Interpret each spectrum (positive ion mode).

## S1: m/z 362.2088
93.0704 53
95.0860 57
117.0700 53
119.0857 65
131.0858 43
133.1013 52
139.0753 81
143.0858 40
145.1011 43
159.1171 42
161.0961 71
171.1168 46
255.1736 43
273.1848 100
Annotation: Fragments with one fitting formula: 161.0961 C11H13O+, 119.0857 C9H11+, 95.0860 C7H11+. No formula scored well. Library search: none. It comes off at 10.3 min.

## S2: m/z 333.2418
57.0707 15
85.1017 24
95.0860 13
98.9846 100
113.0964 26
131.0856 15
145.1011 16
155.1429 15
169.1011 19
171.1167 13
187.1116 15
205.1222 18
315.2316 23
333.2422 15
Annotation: Losses from the precursor: H2O to 315.2316. Main product ions: 113.0964 C7H13O+, 85.1017 C6H13+. The ion is C21H33O3+. It comes off at 10.4 min.

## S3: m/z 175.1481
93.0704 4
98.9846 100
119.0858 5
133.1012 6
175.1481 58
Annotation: The ion is C13H19+. Much of the strong signal is not assigned to this ion. It comes off at 11.0 min.

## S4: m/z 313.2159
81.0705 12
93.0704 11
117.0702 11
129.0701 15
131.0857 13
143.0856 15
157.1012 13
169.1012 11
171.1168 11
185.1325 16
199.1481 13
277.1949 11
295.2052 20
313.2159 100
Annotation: Losses from the precursor: H2O to 295.2052, 2 H2O to 277.1949. Fragment formulas: 199.1481 C15H19+, 185.1325 C14H17+, 157.1012 C12H13+, 143.0856 C11H11+, 131.0857 C10H11+, 129.0701 C10H9+. The ion is C21H29O2+. It comes off at 10.7 min.
Candidates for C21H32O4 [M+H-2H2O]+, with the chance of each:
- Ataprost, O=C(O)CCCC=C1CC2CC(O)C(C=CC(O)C3CCCC3)C2C1, p=0.30
- not listed, p=0.70

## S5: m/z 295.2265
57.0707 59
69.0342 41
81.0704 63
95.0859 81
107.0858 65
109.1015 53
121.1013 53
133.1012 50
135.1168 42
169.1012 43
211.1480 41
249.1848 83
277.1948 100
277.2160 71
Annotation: Losses from the precursor: H2O to 277.2160, C2H6O to 249.1848. The ion is C18H31O3+. It comes off at 10.2 min.

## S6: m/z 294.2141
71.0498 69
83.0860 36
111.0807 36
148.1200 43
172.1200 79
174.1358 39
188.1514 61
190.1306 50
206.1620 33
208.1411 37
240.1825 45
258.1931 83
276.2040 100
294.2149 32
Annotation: Losses from the precursor: H2O to 276.2040, 2 H2O to 258.1931, 3 H2O to 240.1825. Fragments with one fitting formula: 111.0807 C7H11O+, 83.0860 C6H11+, 71.0498 C4H7O+. No formula scored well. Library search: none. It comes off at 10.5 min.

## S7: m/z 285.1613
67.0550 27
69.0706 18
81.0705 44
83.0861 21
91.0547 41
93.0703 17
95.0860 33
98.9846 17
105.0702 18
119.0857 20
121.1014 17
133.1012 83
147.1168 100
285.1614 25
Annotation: Fragments with one fitting formula: 147.1168 C11H15+, 133.1012 C10H13+, 81.0705 C6H9+. Ranked ion formulas (unconfirmed): C16H26ClO2+ (score 0.28, explains 87%). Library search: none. It comes off at 10.5 min.

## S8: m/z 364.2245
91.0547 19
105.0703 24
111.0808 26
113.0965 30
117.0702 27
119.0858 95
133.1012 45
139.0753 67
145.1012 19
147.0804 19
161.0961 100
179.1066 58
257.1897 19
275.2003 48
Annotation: Fragments with one fitting formula: 161.0961 C11H13O+, 133.1012 C10H13+, 119.0858 C9H11+. Ranked ion formulas (unconfirmed): C17H35NO5P+ (score 0.11, explains 90%). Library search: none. It comes off at 10.7 min.

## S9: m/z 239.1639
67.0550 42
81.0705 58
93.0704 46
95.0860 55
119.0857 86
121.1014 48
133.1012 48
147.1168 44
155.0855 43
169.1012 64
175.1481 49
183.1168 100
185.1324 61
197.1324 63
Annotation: Losses from the precursor: 3 H2O to 185.1324, CH2O2 + H2O to 175.1481. The ion is C14H23O3+. It comes off at 10.6 min.

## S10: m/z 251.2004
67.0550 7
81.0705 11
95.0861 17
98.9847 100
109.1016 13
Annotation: Likely formula C16H26O2 ([M+H]+, ion C16H27O2+). Much of the strong signal is not assigned to this ion. It comes off at 10.7 min.

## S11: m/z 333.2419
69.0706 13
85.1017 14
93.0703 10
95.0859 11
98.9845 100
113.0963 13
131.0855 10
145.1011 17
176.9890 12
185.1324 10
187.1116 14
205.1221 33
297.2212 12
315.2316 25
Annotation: Losses from the precursor: H2O to 315.2316, 2 H2O to 297.2212. The ion is C21H33O3+. It comes off at 11.1 min.

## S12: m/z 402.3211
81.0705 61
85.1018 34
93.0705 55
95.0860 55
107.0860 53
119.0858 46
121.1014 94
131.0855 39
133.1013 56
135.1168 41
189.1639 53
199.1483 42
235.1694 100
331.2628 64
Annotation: Fragments with one fitting formula: 133.1013 C10H13+, 95.0860 C7H11+, 81.0705 C6H9+. No formula scored well. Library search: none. It comes off at 11.0 min.

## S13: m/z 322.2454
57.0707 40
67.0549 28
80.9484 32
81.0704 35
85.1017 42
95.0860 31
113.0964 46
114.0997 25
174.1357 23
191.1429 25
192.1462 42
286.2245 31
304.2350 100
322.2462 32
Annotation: Losses from the precursor: H2O to 304.2350, 2 H2O to 286.2245. Tentative composition C20H33O3+. What was isolated is the M+1 isotope of that ion. It comes off at 10.3 min.

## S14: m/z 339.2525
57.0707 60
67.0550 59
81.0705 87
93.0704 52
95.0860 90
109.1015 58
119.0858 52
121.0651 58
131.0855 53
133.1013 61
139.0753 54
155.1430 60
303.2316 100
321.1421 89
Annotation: Losses from the precursor: 2 H2O to 303.2316. Likely formula C20H34O4 ([M+H]+, ion C20H35O4+). It comes off at 10.7 min.

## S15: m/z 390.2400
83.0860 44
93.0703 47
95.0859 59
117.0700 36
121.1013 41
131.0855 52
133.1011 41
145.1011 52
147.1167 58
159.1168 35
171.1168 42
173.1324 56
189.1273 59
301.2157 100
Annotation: Fragments with one fitting formula: 173.1324 C13H17+, 131.0855 C10H11+, 95.0859 C7H11+. No formula scored well. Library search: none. It comes off at 10.9 min.

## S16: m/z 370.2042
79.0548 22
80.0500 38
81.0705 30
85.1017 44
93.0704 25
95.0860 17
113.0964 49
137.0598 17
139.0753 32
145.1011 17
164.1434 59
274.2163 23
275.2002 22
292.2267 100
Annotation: Tentative composition C19H32NO4S+. It comes off at 10.3 min.

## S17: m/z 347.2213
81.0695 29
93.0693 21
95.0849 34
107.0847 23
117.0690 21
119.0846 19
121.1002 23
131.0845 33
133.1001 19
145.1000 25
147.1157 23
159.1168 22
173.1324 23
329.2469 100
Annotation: Fragments with one fitting formula: 173.1324 C13H17+, 159.1168 C12H15+. No formula scored well. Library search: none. It comes off at 10.6 min.

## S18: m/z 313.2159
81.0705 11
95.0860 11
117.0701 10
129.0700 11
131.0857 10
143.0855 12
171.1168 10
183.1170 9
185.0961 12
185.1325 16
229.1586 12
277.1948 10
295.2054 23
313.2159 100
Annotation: Losses from the precursor: H2O to 295.2054, 2 H2O to 277.1948. Fragment formulas: 229.1586 C16H21O+, 185.1325 C14H17+, 185.0961 C13H13O+, 143.0855 C11H11+. The ion is C21H29O2+. It comes off at 11.3 min.
Candidates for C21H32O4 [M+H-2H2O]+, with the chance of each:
- CCCCCC(O)C=CC1C(O)CC2C=C(C=CCCC(=O)O)CC21, p=0.06
- Ataprost, O=C(O)CCCC=C1CC2CC(O)C(C=CC(O)C3CCCC3)C2C1, p=0.04
- not listed, p=0.90

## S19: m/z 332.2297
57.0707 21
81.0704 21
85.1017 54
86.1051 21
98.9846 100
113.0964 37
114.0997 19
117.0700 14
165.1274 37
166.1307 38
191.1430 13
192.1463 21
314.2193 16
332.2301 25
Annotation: Losses from the precursor: H2O to 314.2193. Fragments with one fitting formula: 165.1274 C11H17O+, 113.0964 C7H13O+, 85.1017 C6H13+. No formula scored well. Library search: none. It comes off at 11.3 min.

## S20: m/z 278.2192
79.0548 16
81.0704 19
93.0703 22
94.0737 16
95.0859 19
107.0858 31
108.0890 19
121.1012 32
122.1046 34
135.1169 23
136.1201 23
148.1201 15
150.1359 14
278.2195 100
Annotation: The ion is C18H29O2+. What was isolated is the M+1 isotope of that ion. It comes off at 10.9 min.

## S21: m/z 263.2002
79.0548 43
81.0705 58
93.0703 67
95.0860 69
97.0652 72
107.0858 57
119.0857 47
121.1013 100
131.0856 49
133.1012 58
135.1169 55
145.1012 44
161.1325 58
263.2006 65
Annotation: Fragment formulas: 97.0652 C6H9O+, 95.0860 C7H11+, 93.0703 C7H9+. A weak lead: FA 17:3;O, C17H28O3, [M+H-H2O]+. It comes off at 10.2 min.

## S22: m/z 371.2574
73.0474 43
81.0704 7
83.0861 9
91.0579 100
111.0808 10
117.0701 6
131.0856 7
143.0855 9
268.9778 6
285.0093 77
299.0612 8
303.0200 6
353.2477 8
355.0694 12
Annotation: Reads as siloxane background ion. It comes off at 10.9 min.

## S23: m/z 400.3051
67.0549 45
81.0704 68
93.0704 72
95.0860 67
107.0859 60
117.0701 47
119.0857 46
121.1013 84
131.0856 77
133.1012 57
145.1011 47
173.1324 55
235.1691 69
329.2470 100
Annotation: Likely formula C22H38O5 ([M+NH4]+, ion C22H42NO5+). It comes off at 10.6 min.

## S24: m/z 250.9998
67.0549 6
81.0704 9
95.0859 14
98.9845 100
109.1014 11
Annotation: Assigned ions: 81.0704 C6H9+, 67.0549 C5H7+. Likely formula C6H13Cl2O4P ([M+H]+, ion C6H14Cl2O4P+). It comes off at 10.7 min.

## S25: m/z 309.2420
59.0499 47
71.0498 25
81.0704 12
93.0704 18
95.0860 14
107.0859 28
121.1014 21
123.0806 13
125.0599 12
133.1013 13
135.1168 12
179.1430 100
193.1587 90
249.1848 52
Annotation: Likely formula C19H32O3 ([M+H]+, ion C19H33O3+). It comes off at 11.0 min.

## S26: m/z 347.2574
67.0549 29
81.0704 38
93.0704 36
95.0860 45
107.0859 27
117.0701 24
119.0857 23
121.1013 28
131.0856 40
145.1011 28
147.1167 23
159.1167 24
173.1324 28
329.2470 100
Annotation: Losses from the precursor: H2O to 329.2470. Fragments: 173.1324 C13H17+, 131.0856 C10H11+, 95.0860 C7H11+, 93.0704 C7H9+, 81.0704 C6H9+, 67.0549 C5H7+. The ion is C22H35O3+. It comes off at 10.6 min.

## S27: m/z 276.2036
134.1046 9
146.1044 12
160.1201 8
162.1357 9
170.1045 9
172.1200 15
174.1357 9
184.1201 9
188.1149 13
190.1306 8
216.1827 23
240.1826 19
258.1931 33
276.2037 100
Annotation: Losses from the precursor: H2O to 258.1931, 2 H2O to 240.1826, C2H4O2 to 216.1827. Fragments with one fitting formula: 174.1357 C6H16N5O+, 172.1200 C6H14N5O+. No formula scored well. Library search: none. It comes off at 10.6 min.

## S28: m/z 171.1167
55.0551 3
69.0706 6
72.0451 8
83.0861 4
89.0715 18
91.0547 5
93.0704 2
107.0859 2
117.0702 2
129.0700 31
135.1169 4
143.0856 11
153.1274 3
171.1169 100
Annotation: Losses from the precursor: C2H4 to 143.0856, C3H6 to 129.0700. Main product ions: 143.0856 C11H11+, 129.0700 C10H9+, 91.0547 C7H7+, 83.0861 C6H11+, 69.0706 C5H9+, 55.0551 C4H7+. Tentative composition C13H15+. It comes off at 10.2 min.

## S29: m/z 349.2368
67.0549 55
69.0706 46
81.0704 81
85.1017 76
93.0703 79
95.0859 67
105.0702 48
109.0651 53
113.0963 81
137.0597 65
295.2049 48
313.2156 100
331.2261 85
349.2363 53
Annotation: Losses from the precursor: 2 H2O to 313.2156. The ion is C21H33O4+. It comes off at 10.5 min.

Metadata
Species named by the depositors: Bathymodiolus antarcticus|1684310
Instrument: Q Exactive
Preparation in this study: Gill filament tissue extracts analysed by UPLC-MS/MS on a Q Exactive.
Run details: material: gill filament
Data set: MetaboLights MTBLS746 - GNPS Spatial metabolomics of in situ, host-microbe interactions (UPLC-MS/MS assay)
